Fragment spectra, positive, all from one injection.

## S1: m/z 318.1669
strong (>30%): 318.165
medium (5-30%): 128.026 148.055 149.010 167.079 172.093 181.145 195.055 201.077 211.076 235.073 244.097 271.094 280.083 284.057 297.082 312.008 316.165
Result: Best ion formula, uncertain: C16H25NNaO4+. Another ion of the same compound would help confirm this. Retention 2.8 min.

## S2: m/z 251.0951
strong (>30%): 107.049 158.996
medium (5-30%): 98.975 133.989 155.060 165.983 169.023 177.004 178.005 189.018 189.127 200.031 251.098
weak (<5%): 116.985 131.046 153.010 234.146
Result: Small ions: 107.049 C7H7O+. Retention 3.6 min.

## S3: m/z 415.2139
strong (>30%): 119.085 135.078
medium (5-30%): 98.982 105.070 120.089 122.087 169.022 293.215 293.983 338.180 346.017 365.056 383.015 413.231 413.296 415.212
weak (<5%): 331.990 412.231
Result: Small ions: 119.085 C9H11+, 105.070 C8H9+. Retention 5.0 min.
